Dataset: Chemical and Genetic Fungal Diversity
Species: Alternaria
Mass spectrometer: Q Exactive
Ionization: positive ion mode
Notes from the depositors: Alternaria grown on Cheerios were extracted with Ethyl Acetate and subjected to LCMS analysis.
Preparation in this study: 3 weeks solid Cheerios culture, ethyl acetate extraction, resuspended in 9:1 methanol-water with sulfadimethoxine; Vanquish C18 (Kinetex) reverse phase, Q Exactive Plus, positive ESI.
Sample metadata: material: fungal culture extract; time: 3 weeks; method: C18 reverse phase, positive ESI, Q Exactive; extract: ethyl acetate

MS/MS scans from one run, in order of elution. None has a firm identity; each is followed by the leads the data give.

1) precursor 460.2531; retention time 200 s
(62.0602; 5) = C2H8NO+
(81.0698; 6) = C6H9+
(84.0807; 4) = C5H10N+
(102.0912; 100) = C5H12NO+
(103.0944; 4)
(123.1166; 17) = C9H15+
(128.1068; 5) = C7H14NO+
(145.0492; 3)
(159.0649; 5) = C7H11O4+
(184.1693; 4)
(460.2532; 43) = C22H38NO9+ precursor
Annotation?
Ion formula probably C22H38NO9+. A better scan would help confirm this. (p = 0.73).
Chance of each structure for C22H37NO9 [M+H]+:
11% COC(=O)CCC(=O)OCCOC(=O)CCC(=O)OCCN1C(C)(C)CC(O)CC1(C)C (in silico)
89% other

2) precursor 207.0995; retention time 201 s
(79.0541; 7) = C6H7+ (loss of C4H9NaO3)
(84.9596; 28)
(91.0540; 6) = C7H7+ (loss of C3H9NaO3)
(93.0697; 11) = C7H9+ (loss of C3H7NaO3)
(102.9701; 7)
(105.0697; 15) = C8H9+ (loss of C2H7NaO3)
(107.0853; 19) = C8H11+ (loss of C2H5NaO3)
(111.0439; 7) = C6H7O2+ (loss of C4H9NaO)
(119.0854; 15) = C9H11+ (loss of CH5NaO3)
(120.0805; 7)
(121.1010; 21) = C9H13+ (loss of CH3NaO3)
(123.0803; 7) = C8H11O+ (loss of C2H5NaO2)
(133.0646; 14) = C9H9O+ (loss of CH7NaO2)
(133.1010; 15) = C10H13+ (loss of H3NaO3)
(143.0854; 14)
(143.9967; 17)
(147.0804; 16) = C10H11O+ (loss of H5NaO2)
(147.1166; 19)
(149.0959; 12) = C10H13O+ (loss of H3NaO2)
(151.0751; 9) = C9H11O2+ (loss of CH5NaO)
(161.0958; 70)
(161.1320; 19)
(165.0899; 7) = C10H13O2+ (loss of H3NaO)
(167.1064; 24) = C10H15O2+ (loss of HNaO)
(177.0880; 83) = C9H14NaO2+ (loss of CH2O)
(189.0901; 21)
(189.1268; 15)
(207.0989; 100) = C10H16NaO3+ precursor
What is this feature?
Ion formula probably C10H16NaO3+. This spectrum alone may not be enough to confirm it. (p = 0.56)

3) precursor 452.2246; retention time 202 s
(84.0806; 53) = C5H10N+
(110.0962; 4) = C7H12N+
(123.1166; 17) = C9H15+
(166.1587; 30) = C11H20N+
(287.0794; 3)
(298.2006; 100) = C16H28NO4+ (loss of C5H7NaO4)
(299.2039; 11)
(320.1819; 2)
(452.2249; 32) = C21H35NNaO8+ precursor
Identity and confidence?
[M+Na]+ of C21H35NO8; best candidate, uncertain: COC(=O)CCC(=O)OCCN1C(C)(C)CC(OC(=O)CCC(=O)OC)CC1(C)C. (p = 0.52).
Chance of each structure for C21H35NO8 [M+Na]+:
52% COC(=O)CCC(=O)OCCN1C(C)(C)CC(OC(=O)CCC(=O)OC)CC1(C)C
48% other
